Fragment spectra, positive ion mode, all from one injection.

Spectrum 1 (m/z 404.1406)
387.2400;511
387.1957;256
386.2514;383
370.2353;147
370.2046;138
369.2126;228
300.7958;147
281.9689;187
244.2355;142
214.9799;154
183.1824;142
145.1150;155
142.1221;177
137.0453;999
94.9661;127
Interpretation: By mass alone: 142.1221 C8H16NO+, 137.0453 C5H5N4O+. Retention 3.2 min.

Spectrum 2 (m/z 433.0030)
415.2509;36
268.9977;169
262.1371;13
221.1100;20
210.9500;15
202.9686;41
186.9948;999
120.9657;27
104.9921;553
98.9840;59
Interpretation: Reads as salt cluster ion (C10H15O10Na6+). Retention 3.4 min.

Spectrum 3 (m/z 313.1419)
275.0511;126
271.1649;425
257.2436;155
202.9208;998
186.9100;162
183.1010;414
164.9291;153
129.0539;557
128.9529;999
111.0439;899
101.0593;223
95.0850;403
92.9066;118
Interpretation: Tentative composition C19H21O4+. This scan alone may not settle the call. Retention 0.8 min.

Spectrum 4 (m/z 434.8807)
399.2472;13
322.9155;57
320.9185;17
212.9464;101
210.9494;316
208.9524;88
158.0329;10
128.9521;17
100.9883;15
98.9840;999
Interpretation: Likely inorganic or metal-containing ion. Retention 1.8 min.

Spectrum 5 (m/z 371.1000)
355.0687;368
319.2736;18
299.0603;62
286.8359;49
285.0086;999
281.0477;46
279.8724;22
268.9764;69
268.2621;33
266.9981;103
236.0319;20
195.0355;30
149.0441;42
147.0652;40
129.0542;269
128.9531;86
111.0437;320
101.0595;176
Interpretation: Likely siloxane background ion. This scan alone may not settle the call. Retention 2.3 min.

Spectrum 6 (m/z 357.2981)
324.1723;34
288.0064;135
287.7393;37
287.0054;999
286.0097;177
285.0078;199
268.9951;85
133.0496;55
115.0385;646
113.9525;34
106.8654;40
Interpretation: Ion C21H41O4+, likely [M+H]+ of C21H40O4; structure open. Retention 0.2 min.

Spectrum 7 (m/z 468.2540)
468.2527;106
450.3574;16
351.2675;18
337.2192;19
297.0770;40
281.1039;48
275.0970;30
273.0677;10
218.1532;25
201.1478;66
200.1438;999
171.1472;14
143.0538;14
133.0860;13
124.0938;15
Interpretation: Ranked ion formulas (unconfirmed): C28H38NO3S+ 0.25. Retention 3.3 min.

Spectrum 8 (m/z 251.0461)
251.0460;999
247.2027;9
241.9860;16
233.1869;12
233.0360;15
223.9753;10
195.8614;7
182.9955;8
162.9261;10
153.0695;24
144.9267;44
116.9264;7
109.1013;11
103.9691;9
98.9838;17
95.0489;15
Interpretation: Likely inorganic or metal-containing ion. This scan alone may not settle the call. Retention 1.5 min.

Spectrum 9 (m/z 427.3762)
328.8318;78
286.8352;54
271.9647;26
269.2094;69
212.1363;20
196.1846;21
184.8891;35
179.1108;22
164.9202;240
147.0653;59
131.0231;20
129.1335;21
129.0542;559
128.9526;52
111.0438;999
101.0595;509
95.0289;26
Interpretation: Ion C26H51O4+, likely [M+H]+ of C26H50O4; structure open. Retention 0.5 min.
Peak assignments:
- 101.0595: C5H9O2+
- 111.0438: C6H7O2+
- 129.0542: C6H9O3+
- 147.0653: C6H11O4+
- 269.2094: C16H29O3+ (C10H22O lost)
Candidates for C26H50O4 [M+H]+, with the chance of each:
- bis(8-methylnonyl) hexanedioate, CC(C)CCCCCCCOC(=O)CCCCC(=O)OCCCCCCCC(C)C: 0.21
- didecyl hexanedioate, CCCCCCCCCCOC(=O)CCCCC(=O)OCCCCCCCCCC: 0.08
- bis(5-methyl-2-propan-2-ylhexyl) hexanedioate, CC(C)CCC(COC(=O)CCCCC(=O)OCC(CCC(C)C)C(C)C)C(C)C: 0.03
- other: 0.68

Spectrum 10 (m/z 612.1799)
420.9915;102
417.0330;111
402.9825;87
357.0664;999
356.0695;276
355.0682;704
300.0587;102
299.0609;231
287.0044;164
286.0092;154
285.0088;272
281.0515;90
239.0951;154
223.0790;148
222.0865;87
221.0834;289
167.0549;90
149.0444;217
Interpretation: Likely siloxane background ion. This scan alone may not settle the call. Retention 0.8 min.

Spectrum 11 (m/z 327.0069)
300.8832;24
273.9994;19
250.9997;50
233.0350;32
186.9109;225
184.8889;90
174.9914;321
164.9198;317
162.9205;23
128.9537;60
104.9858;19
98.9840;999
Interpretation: Tentative composition C9H19Cl3O4P+. Likely class: Organic phosphoric acids and derivatives. Retention 1.0 min.
Candidates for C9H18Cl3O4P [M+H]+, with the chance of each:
- Tris(1-chloro-2-propyl)phosphate, CC(CCl)OP(=O)(OC(C)CCl)OC(C)CCl: 0.20
- other: 0.80

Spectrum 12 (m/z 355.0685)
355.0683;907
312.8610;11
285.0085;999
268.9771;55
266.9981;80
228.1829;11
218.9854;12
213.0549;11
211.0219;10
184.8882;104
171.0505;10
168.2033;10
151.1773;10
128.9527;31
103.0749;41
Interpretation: Likely siloxane background ion. Retention 1.2 min.

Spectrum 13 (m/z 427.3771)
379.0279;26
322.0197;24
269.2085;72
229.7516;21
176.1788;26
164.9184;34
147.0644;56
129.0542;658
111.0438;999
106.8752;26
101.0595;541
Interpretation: Ion C26H51O4+, likely [M+H]+ of C26H50O4; structure open. Likely class: Fatty Acyls. Retention 2.7 min.
Peak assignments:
- 101.0595: C5H9O2+
- 111.0438: C6H7O2+
- 129.0542: C6H9O3+
- 147.0644: C6H11O4+
Candidates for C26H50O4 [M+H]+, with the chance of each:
- bis(8-methylnonyl) hexanedioate, CC(C)CCCCCCCOC(=O)CCCCC(=O)OCCCCCCCC(C)C: 0.21
- didecyl hexanedioate, CCCCCCCCCCOC(=O)CCCCC(=O)OCCCCCCCCCC: 0.08
- bis(5-methyl-2-propan-2-ylhexyl) hexanedioate, CC(C)CCC(COC(=O)CCCCC(=O)OCC(CCC(C)C)C(C)C)C(C)C: 0.03
- other: 0.68

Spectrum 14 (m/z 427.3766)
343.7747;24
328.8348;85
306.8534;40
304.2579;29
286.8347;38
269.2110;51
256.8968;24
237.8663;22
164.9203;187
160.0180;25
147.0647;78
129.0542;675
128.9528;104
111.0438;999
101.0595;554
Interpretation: Ion C26H51O4+, likely [M+H]+ of C26H50O4; structure open. Likely class: Fatty Acyls. Retention 1.5 min.
Peak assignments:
- 101.0595: C5H9O2+
- 111.0438: C6H7O2+
- 129.0542: C6H9O3+
- 147.0647: C6H11O4+
- 269.2110: C16H29O3+ (C10H22O lost)
Candidates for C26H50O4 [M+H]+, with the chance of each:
- bis(8-methylnonyl) hexanedioate, CC(C)CCCCCCCOC(=O)CCCCC(=O)OCCCCCCCC(C)C: 0.21
- didecyl hexanedioate, CCCCCCCCCCOC(=O)CCCCC(=O)OCCCCCCCCCC: 0.08
- bis(5-methyl-2-propan-2-ylhexyl) hexanedioate, CC(C)CCC(COC(=O)CCCCC(=O)OCC(CCC(C)C)C(C)C)C(C)C: 0.03
- other: 0.68

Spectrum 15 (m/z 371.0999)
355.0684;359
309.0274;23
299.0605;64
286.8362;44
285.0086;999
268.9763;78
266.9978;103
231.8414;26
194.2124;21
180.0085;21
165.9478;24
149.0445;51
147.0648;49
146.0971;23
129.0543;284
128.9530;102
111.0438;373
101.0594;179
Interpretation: Likely siloxane background ion. This scan alone may not settle the call. Retention 1.2 min.

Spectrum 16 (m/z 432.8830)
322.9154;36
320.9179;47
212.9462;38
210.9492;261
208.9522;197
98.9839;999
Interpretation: Likely inorganic or metal-containing ion. Retention 0.2 min.

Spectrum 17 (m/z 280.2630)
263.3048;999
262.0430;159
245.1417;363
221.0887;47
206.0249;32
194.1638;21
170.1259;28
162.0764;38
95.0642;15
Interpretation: Tentative composition C18H34NO+. This scan alone may not settle the call. Much of the strong signal is not assigned to this ion. Retention 3.0 min.

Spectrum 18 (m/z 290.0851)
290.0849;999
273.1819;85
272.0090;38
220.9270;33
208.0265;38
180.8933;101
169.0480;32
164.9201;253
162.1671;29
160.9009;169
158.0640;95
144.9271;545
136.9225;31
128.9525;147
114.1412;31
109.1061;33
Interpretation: Likely inorganic or metal-containing ion. Retention 3.5 min.

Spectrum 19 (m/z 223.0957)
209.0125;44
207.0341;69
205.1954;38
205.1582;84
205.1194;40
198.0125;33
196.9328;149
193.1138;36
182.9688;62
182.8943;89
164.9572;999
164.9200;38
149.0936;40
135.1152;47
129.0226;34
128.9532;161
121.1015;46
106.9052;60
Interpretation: Tentative composition C12H15O4+. This ion alone may not settle the call. Much of the strong signal is not assigned to this ion. Retention 2.1 min.

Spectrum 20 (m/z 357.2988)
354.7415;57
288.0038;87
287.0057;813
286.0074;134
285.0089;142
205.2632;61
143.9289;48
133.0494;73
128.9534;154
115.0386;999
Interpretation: Ion C21H41O4+, likely [M+H]+ of C21H40O4; structure open. Retention 2.3 min.

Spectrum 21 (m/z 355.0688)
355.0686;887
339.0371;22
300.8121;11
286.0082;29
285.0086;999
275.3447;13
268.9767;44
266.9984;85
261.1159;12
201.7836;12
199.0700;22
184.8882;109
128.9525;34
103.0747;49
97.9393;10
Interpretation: Likely siloxane background ion. Retention 2.3 min.

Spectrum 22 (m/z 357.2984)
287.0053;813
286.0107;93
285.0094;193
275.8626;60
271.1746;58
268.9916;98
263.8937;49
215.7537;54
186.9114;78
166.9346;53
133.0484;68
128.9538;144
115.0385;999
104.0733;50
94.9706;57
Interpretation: Tentative composition C21H41O4+. This scan alone may not settle the call. Retention 1.2 min.

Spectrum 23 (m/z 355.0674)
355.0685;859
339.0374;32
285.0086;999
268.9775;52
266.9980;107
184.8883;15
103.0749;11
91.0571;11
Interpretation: Likely siloxane background ion. Retention 0.1 min.

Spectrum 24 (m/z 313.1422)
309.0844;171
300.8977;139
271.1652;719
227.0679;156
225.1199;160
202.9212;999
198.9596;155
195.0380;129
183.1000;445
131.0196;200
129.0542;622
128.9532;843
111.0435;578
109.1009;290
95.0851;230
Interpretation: Tentative composition C19H21O4+. This scan alone may not settle the call. Retention 1.9 min.

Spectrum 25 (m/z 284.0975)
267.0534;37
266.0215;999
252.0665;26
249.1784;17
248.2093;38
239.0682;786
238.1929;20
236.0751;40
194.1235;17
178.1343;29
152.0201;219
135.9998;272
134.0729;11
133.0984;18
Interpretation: Ion formula C10H14N5O5+; adduct and structure open. This scan alone may not settle the call. Retention 3.3 min.

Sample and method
Organism or sample type: Mus musculus
Instrument: LTQ Orbitrap Velos
Sample: strain: C57BL/6J; method: LC-MS/MS lipidomics, positive mode, C18 150 mm; treatment: mock (PBS); time: 6 days; material: brain cortex; extract: MPLEx chloroform/methanol, lipid phase
Project: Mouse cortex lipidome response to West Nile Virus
